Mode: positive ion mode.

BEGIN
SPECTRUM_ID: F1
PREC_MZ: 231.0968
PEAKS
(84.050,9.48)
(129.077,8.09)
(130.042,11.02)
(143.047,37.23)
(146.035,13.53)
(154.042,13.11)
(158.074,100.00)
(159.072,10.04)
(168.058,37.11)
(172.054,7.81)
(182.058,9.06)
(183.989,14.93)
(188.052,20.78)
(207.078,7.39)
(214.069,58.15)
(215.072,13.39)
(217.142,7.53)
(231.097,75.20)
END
Mass differences fit NH3 to 214.069. Eluted at 2.1 min.

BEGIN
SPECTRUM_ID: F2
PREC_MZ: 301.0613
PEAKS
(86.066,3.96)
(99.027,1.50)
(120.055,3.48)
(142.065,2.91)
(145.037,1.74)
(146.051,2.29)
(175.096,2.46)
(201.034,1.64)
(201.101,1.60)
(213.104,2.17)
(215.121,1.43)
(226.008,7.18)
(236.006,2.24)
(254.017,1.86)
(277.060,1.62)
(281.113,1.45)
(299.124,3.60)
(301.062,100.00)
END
Small ions: 120.055 C6H6N3+. Eluted at 2.2 min.

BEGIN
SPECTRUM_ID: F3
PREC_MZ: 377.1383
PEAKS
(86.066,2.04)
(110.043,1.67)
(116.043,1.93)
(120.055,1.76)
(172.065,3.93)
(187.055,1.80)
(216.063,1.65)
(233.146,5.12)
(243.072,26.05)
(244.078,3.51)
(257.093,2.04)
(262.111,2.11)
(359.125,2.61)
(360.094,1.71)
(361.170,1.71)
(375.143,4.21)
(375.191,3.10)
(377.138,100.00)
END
Mass differences fit H2O to 359.125. Small ions: 120.055 C6H6N3+. Eluted at 2.3 min.

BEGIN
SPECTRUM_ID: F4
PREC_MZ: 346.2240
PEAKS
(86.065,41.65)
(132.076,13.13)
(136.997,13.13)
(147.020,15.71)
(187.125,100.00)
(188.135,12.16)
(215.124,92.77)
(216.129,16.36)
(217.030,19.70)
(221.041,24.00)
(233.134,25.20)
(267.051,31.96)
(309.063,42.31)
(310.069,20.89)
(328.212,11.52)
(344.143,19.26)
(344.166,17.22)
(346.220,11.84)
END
Mass differences fit H2O to 328.212. Eluted at 2.5 min.

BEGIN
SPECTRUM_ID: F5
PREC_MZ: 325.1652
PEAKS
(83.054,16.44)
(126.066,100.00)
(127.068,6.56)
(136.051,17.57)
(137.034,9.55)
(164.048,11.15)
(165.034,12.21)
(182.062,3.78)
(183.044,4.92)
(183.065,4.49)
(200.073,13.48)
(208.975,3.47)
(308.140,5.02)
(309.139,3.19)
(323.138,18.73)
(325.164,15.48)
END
Ranked ion formulas (unconfirmed): C11H26N4O5P+ (score 0.11, explains 48%). Small ions: 126.066 C5H8N3O+. Eluted at 2.7 min.

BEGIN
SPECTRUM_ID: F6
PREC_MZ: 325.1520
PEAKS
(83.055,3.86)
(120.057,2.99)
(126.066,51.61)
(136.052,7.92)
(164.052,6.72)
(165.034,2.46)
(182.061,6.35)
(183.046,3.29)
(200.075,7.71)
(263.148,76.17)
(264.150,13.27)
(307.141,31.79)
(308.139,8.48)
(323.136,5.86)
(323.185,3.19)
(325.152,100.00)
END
Ranked ion formulas (unconfirmed): C14H21N4O5+ (score 0.41, explains 62%). Mass differences fit H2O to 307.141. Small ions: 126.066 C5H8N3O+. Eluted at 2.7 min.

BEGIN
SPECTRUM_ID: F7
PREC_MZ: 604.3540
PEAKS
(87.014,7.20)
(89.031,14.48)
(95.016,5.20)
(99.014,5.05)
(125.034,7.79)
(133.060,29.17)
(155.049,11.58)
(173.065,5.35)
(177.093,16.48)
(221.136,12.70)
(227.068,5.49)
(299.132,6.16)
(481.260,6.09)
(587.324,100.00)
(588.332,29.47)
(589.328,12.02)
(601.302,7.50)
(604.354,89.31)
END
Mass differences fit NH3 to 587.324. Small ions: 125.034 C5H5N2O2+. Eluted at 2.7 min.

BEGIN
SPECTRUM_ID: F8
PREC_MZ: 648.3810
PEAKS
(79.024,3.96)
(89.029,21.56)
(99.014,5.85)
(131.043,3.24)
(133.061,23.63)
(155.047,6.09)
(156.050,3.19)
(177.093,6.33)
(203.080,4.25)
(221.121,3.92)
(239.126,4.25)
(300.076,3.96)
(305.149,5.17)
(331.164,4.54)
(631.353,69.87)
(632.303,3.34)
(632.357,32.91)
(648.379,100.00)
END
Mass differences fit NH3 to 631.353. Eluted at 2.8 min.

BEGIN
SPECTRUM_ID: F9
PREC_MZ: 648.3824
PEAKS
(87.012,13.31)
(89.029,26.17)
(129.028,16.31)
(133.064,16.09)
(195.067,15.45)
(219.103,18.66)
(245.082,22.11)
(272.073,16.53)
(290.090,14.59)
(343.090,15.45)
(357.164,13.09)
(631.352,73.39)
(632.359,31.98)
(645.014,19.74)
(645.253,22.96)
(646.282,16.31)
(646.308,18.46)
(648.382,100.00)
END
Mass differences fit NH3 to 631.352. Eluted at 2.8 min.

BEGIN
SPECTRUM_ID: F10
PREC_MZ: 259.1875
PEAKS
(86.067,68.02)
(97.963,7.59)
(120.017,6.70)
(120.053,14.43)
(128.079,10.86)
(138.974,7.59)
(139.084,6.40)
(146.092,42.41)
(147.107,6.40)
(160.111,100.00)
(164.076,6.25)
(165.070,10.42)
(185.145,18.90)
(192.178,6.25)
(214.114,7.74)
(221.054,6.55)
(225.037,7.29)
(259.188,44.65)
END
Small ions: 146.092 C5H12N3O2+. Eluted at 2.9 min.

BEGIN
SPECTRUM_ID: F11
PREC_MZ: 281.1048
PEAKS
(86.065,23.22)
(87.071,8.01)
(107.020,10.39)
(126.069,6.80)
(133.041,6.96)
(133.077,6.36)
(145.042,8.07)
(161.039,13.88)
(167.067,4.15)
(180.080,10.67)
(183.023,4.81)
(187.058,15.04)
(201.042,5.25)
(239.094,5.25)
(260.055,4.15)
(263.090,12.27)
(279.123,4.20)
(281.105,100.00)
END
Mass differences fit C2H2O to 239.094. Eluted at 3.0 min.

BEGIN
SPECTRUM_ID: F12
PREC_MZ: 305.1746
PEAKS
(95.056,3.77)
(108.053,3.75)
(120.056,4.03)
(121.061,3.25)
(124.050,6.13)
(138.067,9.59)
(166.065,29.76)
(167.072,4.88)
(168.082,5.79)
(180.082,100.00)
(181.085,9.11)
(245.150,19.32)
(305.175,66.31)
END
Small ions: 168.082 C12H10N+. Eluted at 3.1 min.

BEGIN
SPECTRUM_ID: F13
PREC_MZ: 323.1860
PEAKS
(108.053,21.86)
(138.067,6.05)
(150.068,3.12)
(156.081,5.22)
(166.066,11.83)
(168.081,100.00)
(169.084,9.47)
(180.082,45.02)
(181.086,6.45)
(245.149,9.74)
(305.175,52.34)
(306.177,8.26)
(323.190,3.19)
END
Best ion formula, uncertain: C18H27O5+. Another ion of the same compound would help confirm this. Some main peaks are unassigned, so the spectrum may be mixed. Eluted at 3.1 min.

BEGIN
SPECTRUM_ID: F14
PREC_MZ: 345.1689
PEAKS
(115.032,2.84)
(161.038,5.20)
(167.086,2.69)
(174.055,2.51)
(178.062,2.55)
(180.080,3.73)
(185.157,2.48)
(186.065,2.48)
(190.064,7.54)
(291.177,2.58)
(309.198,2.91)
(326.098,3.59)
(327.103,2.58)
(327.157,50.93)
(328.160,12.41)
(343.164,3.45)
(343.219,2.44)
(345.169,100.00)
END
Best ion formula, uncertain: C18H26NaO5+. Estimated probability 0.84. Eluted at 3.1 min.
Peaks:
m/z 167.086 C13H11+
m/z 327.157 C18H24NaO4+
m/z 345.169 C18H26NaO5+ (precursor)
Ranked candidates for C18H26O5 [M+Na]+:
Zeranol, CC1CCCC(O)CCCCCc2cc(O)cc(O)c2C(=O)O1, p=0.10
other, p=0.90

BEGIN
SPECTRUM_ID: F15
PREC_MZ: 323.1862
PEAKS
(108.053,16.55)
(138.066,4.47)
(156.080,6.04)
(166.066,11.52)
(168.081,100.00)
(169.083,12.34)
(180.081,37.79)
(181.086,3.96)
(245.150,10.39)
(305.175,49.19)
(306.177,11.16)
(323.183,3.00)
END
Best ion formula, uncertain: C18H27O5+. Another ion of the same compound would help confirm this. Some main peaks are unassigned, so the spectrum may be mixed. Eluted at 3.1 min.

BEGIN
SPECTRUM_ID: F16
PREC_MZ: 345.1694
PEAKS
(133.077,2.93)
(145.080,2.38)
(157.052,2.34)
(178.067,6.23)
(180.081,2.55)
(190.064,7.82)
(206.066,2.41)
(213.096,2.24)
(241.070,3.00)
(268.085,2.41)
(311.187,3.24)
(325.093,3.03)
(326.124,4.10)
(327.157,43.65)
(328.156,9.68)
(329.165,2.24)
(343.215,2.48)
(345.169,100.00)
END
Best ion formula, uncertain: C18H26NaO5+. Estimated probability 0.66. Eluted at 3.1 min.
Peaks:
m/z 327.157 C18H24NaO4+
m/z 345.169 C18H26NaO5+ (precursor)
Ranked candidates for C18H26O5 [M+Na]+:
Zeranol, CC1CCCC(O)CCCCCc2cc(O)cc(O)c2C(=O)O1, p=0.30
other, p=0.70

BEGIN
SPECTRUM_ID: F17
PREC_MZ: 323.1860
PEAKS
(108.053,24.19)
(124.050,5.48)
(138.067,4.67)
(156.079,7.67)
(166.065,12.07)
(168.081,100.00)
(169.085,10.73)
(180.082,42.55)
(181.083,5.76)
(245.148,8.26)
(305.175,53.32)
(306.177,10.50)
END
Best ion formula, uncertain: C18H27O5+. Another ion of the same compound would help confirm this. Some main peaks are unassigned, so the spectrum may be mixed. Eluted at 3.1 min.

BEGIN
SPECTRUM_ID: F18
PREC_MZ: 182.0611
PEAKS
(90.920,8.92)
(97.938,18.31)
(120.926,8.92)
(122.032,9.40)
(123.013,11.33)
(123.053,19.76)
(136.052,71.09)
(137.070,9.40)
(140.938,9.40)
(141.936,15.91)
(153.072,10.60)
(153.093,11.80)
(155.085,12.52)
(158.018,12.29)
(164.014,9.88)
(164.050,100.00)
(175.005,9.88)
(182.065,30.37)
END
Best ion formula, uncertain: C12H8NO+. Eluted at 3.2 min.

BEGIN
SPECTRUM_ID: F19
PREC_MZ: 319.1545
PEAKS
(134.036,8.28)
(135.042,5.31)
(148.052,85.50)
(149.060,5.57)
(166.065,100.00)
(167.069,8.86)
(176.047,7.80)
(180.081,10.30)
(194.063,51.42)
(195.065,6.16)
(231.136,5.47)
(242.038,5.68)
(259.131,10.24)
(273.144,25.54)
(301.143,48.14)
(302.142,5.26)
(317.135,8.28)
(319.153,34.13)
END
Mass differences fit H2O to 301.143, C2H4O2 to 259.131. Eluted at 3.2 min.

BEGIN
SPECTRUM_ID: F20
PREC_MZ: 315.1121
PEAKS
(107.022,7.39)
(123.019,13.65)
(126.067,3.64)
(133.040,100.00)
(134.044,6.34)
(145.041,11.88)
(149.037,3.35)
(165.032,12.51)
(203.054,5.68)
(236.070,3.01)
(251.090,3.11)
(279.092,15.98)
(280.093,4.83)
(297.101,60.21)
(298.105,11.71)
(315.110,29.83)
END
Mass differences fit H2O to 297.101. Small ions: 123.019 C5H3N2O2+. Eluted at 3.2 min.

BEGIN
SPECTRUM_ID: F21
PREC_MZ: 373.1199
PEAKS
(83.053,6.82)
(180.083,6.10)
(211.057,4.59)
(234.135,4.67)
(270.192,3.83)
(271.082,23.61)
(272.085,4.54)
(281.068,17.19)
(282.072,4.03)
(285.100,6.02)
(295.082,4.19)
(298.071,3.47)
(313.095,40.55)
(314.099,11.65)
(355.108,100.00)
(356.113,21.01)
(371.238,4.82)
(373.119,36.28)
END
Best ion formula, uncertain: C22H17N2O4+. Estimated probability 0.63. Eluted at 3.2 min.
Peaks:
m/z 281.068 C16H11NO4+•
m/z 313.095 C20H13N2O2+
m/z 355.108 C22H15N2O3+
m/z 373.119 C22H17N2O4+ (precursor)

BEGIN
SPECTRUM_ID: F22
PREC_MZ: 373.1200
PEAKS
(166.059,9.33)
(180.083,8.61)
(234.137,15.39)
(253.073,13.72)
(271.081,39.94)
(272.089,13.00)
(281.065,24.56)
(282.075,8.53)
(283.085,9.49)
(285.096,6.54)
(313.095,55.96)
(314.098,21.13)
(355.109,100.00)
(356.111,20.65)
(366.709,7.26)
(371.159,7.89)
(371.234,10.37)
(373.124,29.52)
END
Best ion formula, uncertain: C22H17N2O4+. Eluted at 3.3 min.

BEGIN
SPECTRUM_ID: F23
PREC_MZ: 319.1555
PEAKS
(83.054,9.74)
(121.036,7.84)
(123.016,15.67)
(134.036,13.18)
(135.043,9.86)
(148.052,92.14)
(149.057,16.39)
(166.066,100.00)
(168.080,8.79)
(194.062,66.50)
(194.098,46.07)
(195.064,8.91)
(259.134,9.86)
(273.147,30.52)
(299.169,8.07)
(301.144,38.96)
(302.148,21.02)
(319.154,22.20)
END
Mass differences fit H2O to 301.144, CH2O2 to 273.147. Small ions: 166.066 C12H8N+. Eluted at 3.3 min.

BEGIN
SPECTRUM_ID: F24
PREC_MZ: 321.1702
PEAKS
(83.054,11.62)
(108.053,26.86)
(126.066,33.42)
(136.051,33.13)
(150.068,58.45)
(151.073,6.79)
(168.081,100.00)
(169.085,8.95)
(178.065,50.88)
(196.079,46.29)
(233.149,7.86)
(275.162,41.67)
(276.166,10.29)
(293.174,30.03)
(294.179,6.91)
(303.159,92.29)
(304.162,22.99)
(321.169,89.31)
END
Mass differences fit H2O to 303.159, CO to 293.174, CH2O2 to 275.162. Small ions: 126.066 C5H8N3O+. Eluted at 3.3 min.

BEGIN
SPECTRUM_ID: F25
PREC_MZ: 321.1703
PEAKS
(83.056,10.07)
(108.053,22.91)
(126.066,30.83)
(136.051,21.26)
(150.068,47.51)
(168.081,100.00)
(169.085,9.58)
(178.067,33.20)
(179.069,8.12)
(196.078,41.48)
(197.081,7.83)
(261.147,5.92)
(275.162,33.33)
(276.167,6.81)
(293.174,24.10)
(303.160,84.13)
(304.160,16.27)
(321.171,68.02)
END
Mass differences fit CO to 293.174, CH2O2 to 275.162. Small ions: 126.066 C5H8N3O+. Eluted at 3.4 min.

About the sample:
Sample origin: Homo sapiens
Acquired on: maXis
Run details: treatment: storage in 100% ethanol; material: feces on swab
Title: 20200205 FecalKit LCMS Evaluation
Keywords: fecal, swabs
MassIVE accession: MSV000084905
